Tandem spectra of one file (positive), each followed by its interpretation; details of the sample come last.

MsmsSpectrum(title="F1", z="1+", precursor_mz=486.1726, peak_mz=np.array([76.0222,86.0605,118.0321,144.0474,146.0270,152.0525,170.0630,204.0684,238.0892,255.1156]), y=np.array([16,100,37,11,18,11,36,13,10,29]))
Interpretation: Tentative composition C21H32N3O6S2+. Estimated probability 0.65. tR 1677 s.
Assigned peaks: 238.0892 C12H16NO2S+; 204.0684 C8H14NO3S+; 170.0630 C8H12NOS+; 152.0525 C8H10NS+; 146.0270 C5H8NO2S+; 144.0474 C6H10NOS+; 118.0321 C4H8NOS+; 86.0605 C4H8NO+; 76.0222 C2H6NS+

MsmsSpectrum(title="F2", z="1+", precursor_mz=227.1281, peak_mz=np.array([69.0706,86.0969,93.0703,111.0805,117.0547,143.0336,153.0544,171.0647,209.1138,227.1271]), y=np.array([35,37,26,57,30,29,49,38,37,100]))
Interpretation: Losses from the precursor: C4H8 to 171.0647. By mass alone: 117.0547 C5H9O3+, 93.0703 C7H9+, 86.0969 C5H12N+, 69.0706 C5H9+. Possible markers: 86.0969 (leucine or isoleucine immonium). Formula: undetermined. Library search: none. tR 1681 s.

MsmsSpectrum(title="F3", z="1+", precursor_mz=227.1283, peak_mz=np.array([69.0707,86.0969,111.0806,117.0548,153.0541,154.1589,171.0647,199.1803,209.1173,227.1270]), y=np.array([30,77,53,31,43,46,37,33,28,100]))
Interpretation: Losses from the precursor: H2O to 209.1173, C4H8 to 171.0647. By mass alone: 117.0548 C5H9O3+, 86.0969 C5H12N+, 69.0707 C5H9+. Possible markers: 86.0969 (leucine or isoleucine immonium). Formula: undetermined. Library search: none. tR 1684 s.

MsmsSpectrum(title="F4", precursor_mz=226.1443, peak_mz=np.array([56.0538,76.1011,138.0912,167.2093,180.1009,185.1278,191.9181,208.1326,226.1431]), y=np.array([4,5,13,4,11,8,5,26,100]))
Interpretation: Likely formula C12H19NO3 ([M+H]+, ion C12H20NO3+). Estimated probability 0.74. tR 1689 s.
Assigned peaks: 226.1431 precursor; 208.1326 C12H18NO2+ (loss of H2O); 180.1009 C10H14NO2+ (loss of C2H6O); 138.0912 C8H12NO+ (loss of C4H8O2)

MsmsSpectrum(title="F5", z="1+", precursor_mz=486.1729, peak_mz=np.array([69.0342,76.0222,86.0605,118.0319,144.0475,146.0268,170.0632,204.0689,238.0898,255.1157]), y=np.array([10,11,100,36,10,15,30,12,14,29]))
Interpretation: Tentative composition C21H32N3O6S2+. Estimated probability 0.65. tR 1681 s.
Assigned peaks: 238.0898 C12H16NO2S+; 204.0689 C8H14NO3S+; 170.0632 C8H12NOS+; 146.0268 C5H8NO2S+; 144.0475 C6H10NOS+; 118.0319 C4H8NOS+; 86.0605 C4H8NO+; 76.0222 C2H6NS+; 69.0342 C4H5O+

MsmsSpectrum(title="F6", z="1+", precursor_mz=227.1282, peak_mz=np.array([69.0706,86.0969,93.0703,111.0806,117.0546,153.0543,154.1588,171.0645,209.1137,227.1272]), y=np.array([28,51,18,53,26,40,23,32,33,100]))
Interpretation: Losses from the precursor: C4H8 to 171.0645. By mass alone: 117.0546 C5H9O3+, 93.0703 C7H9+, 86.0969 C5H12N+, 69.0706 C5H9+. Possible markers: 86.0969 (leucine or isoleucine immonium). Formula: undetermined. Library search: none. tR 1683 s.

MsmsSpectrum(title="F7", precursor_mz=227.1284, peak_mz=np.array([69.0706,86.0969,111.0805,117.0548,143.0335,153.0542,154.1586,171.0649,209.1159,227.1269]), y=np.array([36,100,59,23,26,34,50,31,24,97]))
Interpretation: Losses from the precursor: C4H8 to 171.0649. By mass alone: 117.0548 C5H9O3+, 86.0969 C5H12N+, 69.0706 C5H9+. Possible markers: 86.0969 (leucine or isoleucine immonium). Formula: undetermined. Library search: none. tR 1688 s.

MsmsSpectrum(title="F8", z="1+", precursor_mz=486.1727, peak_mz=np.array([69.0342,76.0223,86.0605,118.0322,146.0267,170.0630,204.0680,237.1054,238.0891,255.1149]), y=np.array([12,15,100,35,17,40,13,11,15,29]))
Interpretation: Tentative composition C21H32N3O6S2+. Estimated probability 0.65. tR 1680 s.
Assigned peaks: 238.0891 C12H16NO2S+; 237.1054 C12H17N2OS+; 204.0680 C8H14NO3S+; 170.0630 C8H12NOS+; 146.0267 C5H8NO2S+; 118.0322 C4H8NOS+; 86.0605 C4H8NO+; 76.0223 C2H6NS+; 69.0342 C4H5O+

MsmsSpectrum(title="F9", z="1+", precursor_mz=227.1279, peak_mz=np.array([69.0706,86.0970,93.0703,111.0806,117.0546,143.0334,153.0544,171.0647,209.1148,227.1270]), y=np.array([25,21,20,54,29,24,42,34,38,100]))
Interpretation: Losses from the precursor: C4H8 to 171.0647. By mass alone: 117.0546 C5H9O3+, 93.0703 C7H9+, 86.0970 C5H12N+, 69.0706 C5H9+. Possible markers: 86.0970 (leucine or isoleucine immonium). Formula: undetermined. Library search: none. tR 1680 s.

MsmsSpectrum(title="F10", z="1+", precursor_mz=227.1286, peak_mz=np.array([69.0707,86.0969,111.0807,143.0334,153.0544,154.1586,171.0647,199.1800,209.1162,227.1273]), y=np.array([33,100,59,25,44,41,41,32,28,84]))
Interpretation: Losses from the precursor: C4H8 to 171.0647. By mass alone: 86.0969 C5H12N+, 69.0707 C5H9+. Possible markers: 86.0969 (leucine or isoleucine immonium). Formula: undetermined. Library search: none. tR 1685 s.

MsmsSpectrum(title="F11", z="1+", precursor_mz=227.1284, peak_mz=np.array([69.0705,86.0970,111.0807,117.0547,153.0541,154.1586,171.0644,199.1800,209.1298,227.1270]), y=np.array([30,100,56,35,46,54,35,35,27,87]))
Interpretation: Losses from the precursor: C4H8 to 171.0644. By mass alone: 117.0547 C5H9O3+, 86.0970 C5H12N+, 69.0705 C5H9+. Possible markers: 86.0970 (leucine or isoleucine immonium). Formula: undetermined. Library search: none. tR 1687 s.

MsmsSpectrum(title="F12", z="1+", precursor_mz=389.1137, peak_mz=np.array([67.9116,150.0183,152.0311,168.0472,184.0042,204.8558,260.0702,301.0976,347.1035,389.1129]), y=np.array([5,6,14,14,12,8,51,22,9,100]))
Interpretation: Likely formula C17H22N2O5S ([M+Na]+, ion C17H22N2NaO5S+). Likely class: Carboxylic acids and derivatives. Another ion of the same compound would help confirm this. Estimated probability 0.87. tR 1679 s.
Assigned peaks: 389.1129 precursor; 347.1035 C15H20N2NaO4S+ (loss of C2H2O); 260.0702 C12H15NNaO2S+ (loss of C5H7NO3); 168.0472 C8H10NOS+; 152.0311 C5H7NNaO3+; 150.0183 C7H4NO3+

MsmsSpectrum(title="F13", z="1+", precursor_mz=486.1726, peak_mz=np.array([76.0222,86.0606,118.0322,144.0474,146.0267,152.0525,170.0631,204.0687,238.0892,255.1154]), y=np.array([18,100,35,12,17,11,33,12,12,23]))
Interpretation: Tentative composition C21H32N3O6S2+. Estimated probability 0.65. tR 1676 s.
Assigned peaks: 238.0892 C12H16NO2S+; 204.0687 C8H14NO3S+; 170.0631 C8H12NOS+; 152.0525 C8H10NS+; 146.0267 C5H8NO2S+; 144.0474 C6H10NOS+; 118.0322 C4H8NOS+; 86.0606 C4H8NO+; 76.0222 C2H6NS+

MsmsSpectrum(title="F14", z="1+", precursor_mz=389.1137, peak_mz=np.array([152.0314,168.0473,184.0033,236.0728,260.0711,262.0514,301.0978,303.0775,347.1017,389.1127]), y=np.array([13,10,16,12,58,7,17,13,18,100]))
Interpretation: Tentative composition C17H22N2NaO5S+. Estimated probability 0.53. tR 1677 s.
Assigned peaks: 389.1127 precursor; 347.1017 C15H20N2NaO4S+ (loss of C2H2O); 260.0711 C12H15NNaO2S+ (loss of C5H7NO3); 168.0473 C8H10NOS+; 152.0314 C5H7NNaO3+

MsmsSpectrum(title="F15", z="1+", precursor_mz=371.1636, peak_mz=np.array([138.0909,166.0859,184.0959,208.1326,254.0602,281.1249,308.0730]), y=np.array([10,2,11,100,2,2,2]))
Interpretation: Ranked ion formulas (unconfirmed): C17H27N2O5S+ (score 0.12, explains 94%). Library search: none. tR 1684 s.

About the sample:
Organism: Streptomyces coelicolor
Instrument: Diones UltiMate 3000
Preparation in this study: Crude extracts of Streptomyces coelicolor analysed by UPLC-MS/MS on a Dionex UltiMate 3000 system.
Title: Streptomyces data August 2019
Tags: Streptomyces
Repository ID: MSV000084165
